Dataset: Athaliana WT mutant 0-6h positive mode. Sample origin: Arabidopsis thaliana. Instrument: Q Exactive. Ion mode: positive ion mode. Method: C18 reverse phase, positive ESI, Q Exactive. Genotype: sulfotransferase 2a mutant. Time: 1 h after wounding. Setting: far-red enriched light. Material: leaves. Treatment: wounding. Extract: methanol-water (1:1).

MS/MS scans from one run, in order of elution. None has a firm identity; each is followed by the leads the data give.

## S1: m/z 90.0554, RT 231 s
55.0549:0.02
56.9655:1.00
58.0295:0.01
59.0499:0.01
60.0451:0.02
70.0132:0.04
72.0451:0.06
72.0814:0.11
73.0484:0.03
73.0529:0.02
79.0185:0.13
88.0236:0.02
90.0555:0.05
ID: Best ion formula, uncertain: C3H8NO2+. Some main peaks are unassigned, so the spectrum may be mixed.

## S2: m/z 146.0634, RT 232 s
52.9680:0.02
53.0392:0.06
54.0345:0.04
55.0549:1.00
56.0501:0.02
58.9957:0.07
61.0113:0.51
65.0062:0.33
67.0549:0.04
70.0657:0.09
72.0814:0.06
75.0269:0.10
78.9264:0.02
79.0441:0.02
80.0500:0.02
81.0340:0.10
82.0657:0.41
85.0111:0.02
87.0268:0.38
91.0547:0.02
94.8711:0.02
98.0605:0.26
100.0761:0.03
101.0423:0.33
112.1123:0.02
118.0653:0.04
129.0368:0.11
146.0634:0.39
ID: [M+H]+ of C6H11NOS; best candidate, uncertain: 5-methylsulfinylpentyl nitrile, C[S+]([O-])CCCCC#N. Likely class: Sulfoxides. (p = 0.66).
Fragment ions: 53.0392 C4H5+ loss of C2H7NOS; 54.0345 C3H4N+ loss of C3H8OS; 55.0549 C4H7+ loss of C2H5NOS; 58.9957 C2H3S+ loss of C4H9NO; 61.0113 C2H5S+ loss of C4H7NO; 65.0062 CH5OS+ loss of C5H7N; 70.0657 C4H8N+ loss of C2H4OS; 72.0814 C4H10N+ loss of C2H2OS; 75.0269 C3H7S+ loss of C3H5NO; 81.0340 C5H5O+ loss of CH7NS; 82.0657 C5H8N+ loss of CH4OS; 87.0268 C4H7S+ loss of C2H5NO; 98.0605 C5H8NO+ loss of CH4S; 101.0423 C5H9S+ loss of CH3NO; 129.0368 C6H9OS+ loss of NH3; 146.0634 precursor
Possible structures for C6H11NOS [M+H]+ (probability): 5-methylsulfinylpentyl nitrile, C[S+]([O-])CCCCC#N 0.66; something else 0.34

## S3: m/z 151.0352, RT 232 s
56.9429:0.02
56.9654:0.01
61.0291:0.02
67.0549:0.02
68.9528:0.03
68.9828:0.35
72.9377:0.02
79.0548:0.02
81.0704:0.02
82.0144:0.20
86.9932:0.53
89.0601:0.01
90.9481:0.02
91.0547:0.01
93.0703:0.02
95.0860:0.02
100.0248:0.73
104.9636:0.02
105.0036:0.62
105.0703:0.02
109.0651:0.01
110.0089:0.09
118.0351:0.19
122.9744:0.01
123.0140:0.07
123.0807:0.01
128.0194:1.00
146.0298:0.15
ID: Reads as magnesium adduct ion (MgC5H7N2O2+). (p = 0.79)

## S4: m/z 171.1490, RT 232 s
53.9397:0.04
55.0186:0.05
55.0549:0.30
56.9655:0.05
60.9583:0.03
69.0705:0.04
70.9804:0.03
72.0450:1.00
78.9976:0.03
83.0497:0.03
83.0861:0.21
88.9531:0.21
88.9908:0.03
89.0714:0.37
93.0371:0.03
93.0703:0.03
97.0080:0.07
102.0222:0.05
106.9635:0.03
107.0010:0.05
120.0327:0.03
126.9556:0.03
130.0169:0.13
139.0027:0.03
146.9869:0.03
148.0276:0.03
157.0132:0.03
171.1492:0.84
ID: Likely formula C9H18N2O ([M+H]+, ion C9H19N2O+). (p = 0.85).
Fragment ions: 55.0186 C3H3O+ loss of C6H16N2; 55.0549 C4H7+ loss of C5H12N2O; 72.0450 C3H6NO+ loss of C6H13N; 83.0861 C6H11+ loss of C3H8N2O; 89.0714 C3H9N2O+ loss of C6H10; 171.1492 precursor
Possible structures for C9H18N2O [M+H]+ (probability): 3-Cyclohexyl-1,1-dimethylurea, CN(C)C(=O)NC1CCCCC1 0.36; something else 0.64

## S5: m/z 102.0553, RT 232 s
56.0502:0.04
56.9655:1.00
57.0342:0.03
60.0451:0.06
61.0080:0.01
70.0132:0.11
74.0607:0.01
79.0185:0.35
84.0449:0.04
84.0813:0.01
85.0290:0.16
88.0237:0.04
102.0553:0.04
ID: Best ion formula, uncertain: C4H8NO2+. Some main peaks are unassigned, so the spectrum may be mixed.

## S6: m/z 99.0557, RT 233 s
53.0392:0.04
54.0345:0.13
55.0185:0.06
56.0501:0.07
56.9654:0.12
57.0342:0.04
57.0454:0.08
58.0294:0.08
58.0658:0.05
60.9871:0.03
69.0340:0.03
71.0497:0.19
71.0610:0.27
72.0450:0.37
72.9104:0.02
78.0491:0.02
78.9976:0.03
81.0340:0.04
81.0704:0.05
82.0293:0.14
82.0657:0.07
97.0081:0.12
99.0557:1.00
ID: Likely formula C4H6N2O ([M+H]+, ion C4H7N2O+). (p = 0.88).
Fragment ions: 54.0345 C3H4N+ loss of CH3NO; 55.0185 C3H3O+ loss of CH4N2; 56.0501 C3H6N+ loss of HNCO; 57.0342 C3H5O+ loss of CH2N2; 57.0454 C2H5N2+ loss of C2H2O; 58.0294 C2H4NO+ loss of C2H3N; 71.0610 C3H7N2+ loss of CO; 72.0450 C3H6NO+ loss of HCN; 82.0293 C4H4NO+ loss of NH3; 99.0557 precursor
Possible structures for C4H6N2O [M+H]+ (probability): 4H-1,4-oxazin-3-amine, NC1=COC=CN1 0.05; 3-Amino-5-methylisoxazole, Cc1cc(N)no1 0.05; something else 0.90

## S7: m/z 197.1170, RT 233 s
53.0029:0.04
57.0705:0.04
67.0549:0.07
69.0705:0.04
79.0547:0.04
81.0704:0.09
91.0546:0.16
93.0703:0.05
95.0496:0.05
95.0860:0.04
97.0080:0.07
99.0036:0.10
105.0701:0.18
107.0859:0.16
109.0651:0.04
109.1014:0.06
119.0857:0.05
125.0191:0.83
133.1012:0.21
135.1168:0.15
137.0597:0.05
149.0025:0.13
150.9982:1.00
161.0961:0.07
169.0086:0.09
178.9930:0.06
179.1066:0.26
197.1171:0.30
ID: Likely formula C11H16O3 ([M+H]+, ion C11H17O3+). Some main peaks are unassigned, so the spectrum may be mixed.

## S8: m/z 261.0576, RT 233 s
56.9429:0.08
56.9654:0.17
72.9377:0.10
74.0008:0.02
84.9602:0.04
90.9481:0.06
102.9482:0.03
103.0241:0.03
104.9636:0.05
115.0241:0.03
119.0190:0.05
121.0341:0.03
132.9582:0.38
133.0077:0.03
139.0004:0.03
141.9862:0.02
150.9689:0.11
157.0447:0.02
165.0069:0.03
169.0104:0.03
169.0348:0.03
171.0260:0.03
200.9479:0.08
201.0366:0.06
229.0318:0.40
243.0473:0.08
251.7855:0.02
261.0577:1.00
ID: Likely formula C8H14O8 ([M+Na]+, ion C8H14NaO8+).

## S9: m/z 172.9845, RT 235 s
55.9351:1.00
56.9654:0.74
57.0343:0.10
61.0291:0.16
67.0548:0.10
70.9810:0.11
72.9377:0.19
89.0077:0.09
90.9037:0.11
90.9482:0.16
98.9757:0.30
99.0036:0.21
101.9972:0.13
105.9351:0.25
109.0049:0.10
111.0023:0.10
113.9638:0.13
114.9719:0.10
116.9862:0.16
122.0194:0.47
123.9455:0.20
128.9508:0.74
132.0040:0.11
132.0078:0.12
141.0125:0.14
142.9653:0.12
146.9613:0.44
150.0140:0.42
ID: Likely inorganic or metal-containing ion. This scan alone may not settle the call. (p = 0.78)

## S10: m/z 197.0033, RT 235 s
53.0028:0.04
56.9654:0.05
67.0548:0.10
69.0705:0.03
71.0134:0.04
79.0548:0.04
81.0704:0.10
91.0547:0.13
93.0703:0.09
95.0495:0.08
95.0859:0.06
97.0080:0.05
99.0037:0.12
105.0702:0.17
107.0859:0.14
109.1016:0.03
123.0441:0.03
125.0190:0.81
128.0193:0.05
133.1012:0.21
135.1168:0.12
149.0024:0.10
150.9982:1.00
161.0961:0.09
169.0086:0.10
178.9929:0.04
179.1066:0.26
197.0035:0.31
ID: Neutral losses: CH2O2 to 150.9982. Formula candidates: C6H10ClO3S+ (score 0.15, explains 40%).

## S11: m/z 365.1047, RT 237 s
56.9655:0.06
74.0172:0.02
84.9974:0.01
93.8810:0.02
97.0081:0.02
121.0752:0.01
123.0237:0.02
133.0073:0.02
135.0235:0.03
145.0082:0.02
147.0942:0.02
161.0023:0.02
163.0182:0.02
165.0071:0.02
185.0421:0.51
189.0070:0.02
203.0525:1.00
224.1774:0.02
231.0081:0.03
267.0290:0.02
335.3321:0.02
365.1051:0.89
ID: Likely formula C12H22O11 ([M+Na]+, ion C12H22NaO11+). (p = 0.85).
Fragment ions: 185.0421 C6H10NaO5+ loss of C6H12O6; 203.0525 C6H12NaO6+ loss of C6H10O5; 365.1051 precursor

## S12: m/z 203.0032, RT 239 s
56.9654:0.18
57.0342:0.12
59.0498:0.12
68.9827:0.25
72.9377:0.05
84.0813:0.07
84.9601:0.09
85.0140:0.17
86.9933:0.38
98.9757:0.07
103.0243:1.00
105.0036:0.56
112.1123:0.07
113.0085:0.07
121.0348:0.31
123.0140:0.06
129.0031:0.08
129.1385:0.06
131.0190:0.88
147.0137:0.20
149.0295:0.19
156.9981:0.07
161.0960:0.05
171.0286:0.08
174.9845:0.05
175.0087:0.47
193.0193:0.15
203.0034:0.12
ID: Neutral losses: CO to 175.0087. By mass alone: 57.0342 C3H5O+.

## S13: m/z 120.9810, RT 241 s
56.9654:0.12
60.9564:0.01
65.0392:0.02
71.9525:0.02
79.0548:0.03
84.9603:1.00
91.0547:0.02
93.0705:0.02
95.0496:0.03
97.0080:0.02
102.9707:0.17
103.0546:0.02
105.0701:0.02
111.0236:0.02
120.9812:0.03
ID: Likely inorganic or metal-containing ion. (p = 0.80)

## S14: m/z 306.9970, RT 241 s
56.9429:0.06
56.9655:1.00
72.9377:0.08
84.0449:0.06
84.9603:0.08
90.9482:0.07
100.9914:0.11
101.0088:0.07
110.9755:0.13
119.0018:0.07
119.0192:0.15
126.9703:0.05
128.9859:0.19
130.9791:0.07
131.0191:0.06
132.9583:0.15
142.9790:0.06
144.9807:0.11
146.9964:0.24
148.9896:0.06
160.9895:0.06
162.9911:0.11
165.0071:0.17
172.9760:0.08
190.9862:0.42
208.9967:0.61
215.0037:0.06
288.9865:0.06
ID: Reads as calcium adduct ion (CaC9H10NO7Na+). (p = 0.61)

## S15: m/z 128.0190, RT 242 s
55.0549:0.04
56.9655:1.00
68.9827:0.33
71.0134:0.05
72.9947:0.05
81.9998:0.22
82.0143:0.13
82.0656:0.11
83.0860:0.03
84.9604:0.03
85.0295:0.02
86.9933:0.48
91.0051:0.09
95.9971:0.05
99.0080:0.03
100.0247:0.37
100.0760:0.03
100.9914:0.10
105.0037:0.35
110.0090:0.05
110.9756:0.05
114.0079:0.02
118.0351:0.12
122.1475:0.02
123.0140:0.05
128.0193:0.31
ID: Neutral losses: CO to 100.0247, CH2O2 to 82.0143.

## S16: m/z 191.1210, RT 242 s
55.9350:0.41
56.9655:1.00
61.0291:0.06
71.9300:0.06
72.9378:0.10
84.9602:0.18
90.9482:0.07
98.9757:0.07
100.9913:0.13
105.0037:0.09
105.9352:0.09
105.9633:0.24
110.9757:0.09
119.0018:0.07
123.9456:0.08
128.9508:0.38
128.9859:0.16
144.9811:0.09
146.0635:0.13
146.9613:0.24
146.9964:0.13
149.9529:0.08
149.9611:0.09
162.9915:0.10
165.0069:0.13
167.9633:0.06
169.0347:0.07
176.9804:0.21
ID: Neutral losses: C2H7N to 146.0635.

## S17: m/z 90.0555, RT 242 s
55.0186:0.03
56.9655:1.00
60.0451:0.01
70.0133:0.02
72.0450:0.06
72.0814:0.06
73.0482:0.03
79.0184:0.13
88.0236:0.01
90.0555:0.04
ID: Best ion formula, uncertain: C3H8NO2+. Some main peaks are unassigned, so the spectrum may be mixed.

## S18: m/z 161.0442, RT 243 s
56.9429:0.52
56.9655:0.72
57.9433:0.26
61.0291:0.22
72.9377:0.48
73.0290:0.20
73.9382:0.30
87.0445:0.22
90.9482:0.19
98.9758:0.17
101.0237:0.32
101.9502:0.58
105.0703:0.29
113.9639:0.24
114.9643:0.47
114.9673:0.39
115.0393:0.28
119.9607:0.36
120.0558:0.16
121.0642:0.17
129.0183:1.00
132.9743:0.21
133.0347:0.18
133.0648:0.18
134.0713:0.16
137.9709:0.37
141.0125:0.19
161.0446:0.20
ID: Likely formula C6H8O5 ([M+H]+, ion C6H9O5+). Some main peaks are unassigned, so the spectrum may be mixed.

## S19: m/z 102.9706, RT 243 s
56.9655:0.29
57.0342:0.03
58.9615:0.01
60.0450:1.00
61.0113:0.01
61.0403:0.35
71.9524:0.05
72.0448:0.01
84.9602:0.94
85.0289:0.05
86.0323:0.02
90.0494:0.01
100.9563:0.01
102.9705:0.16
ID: Reads as calcium adduct ion (CaC2H2NNa+). (p = 0.59)
